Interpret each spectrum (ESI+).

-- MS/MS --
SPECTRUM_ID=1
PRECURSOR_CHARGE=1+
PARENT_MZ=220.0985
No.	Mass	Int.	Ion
1	220.0968	70	C12H14NO3+ precursor
2	203.1098	100
3	176.1434	31
4	174.0914	55	C11H12NO+
5	161.0601	16	C10H9O2+
6	146.0963	19	C10H12N+
7	143.1066	20
8	129.0698	16	C10H9+
9	125.0961	74
10	120.0809	23	C8H10N+
11	119.0857	18	C9H11+
12	107.0858	21	C8H11+
13	107.0494	23	C7H7O+
14	105.0702	79	C8H9+
15	103.0543	19	C8H7+
16	97.1015	76
17	95.0859	25	C7H11+
18	93.0703	23	C7H9+
19	91.0546	34	C7H7+
20	84.0812	48	C5H10N+
21	83.0861	33	C6H11+
22	81.0704	30	C6H9+
23	79.0548	36	C6H7+
24	72.0813	21	C4H10N+
25	69.0704	21	C5H9+
26	67.0548	28	C5H7+
27	61.0114	36
28	55.0550	58	C4H7+
Assignment: Tentative composition C12H14NO3+. Retention 2.4 min.

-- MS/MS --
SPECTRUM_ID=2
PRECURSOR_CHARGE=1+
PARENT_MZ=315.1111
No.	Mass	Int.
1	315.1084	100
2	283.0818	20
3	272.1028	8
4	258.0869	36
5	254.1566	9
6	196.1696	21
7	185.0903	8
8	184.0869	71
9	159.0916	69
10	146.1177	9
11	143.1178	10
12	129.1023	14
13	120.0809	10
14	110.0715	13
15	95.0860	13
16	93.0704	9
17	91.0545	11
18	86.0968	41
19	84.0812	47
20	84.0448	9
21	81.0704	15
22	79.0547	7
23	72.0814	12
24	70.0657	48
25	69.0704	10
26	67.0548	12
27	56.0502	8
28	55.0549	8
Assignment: Fragments with one fitting formula: 159.0916 C10H11N2+, 120.0809 C8H10N+, 110.0715 C5H8N3+, 95.0860 C7H11+, 93.0704 C7H9+, 91.0545 C7H7+, 86.0968 C5H12N+, 84.0812 C5H10N+, 84.0448 C4H6NO+, 81.0704 C6H9+, 79.0547 C6H7+, 72.0814 C4H10N+, 70.0657 C4H8N+, 69.0704 C5H9+, 67.0548 C5H7+, 56.0502 C3H6N+, 55.0549 C4H7+. Retention 2.4 min.

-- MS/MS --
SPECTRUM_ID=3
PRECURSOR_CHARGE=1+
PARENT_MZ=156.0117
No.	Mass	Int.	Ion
1	156.0112	8	C6H6NO2S+ precursor
2	131.9743	11
3	115.9641	7
4	114.0664	10
5	113.9639	77	C3NO2S+
6	112.0758	5
7	110.0715	32
8	110.0603	25
9	109.1014	9
10	109.0480	6
11	108.0446	100	C6H6NO+
12	97.0651	6
13	96.0448	5	C5H6NO+
14	95.0859	6
15	95.0494	4
16	93.0532	5
17	92.0499	75	C6H6N+
18	90.9481	14
19	81.0704	6
20	80.0500	8	C5H6N+
21	79.0183	5	C5H3O+
22	72.9377	61
23	70.0657	10
24	69.0705	6
25	68.0501	25	C4H6N+
26	67.0548	11
27	65.0392	48	C5H5+
28	55.0550	5
Assignment: Likely formula C6H5NO2S ([M+H]+, ion C6H6NO2S+). Retention 2.4 min.

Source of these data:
Organism: Mus musculus
MS platform: Q Exactive Plus
Intestine segment position: B
Treatment: carnitine
Health: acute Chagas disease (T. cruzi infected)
Time: 10 days of treatment
Material: large intestine tissue
Title: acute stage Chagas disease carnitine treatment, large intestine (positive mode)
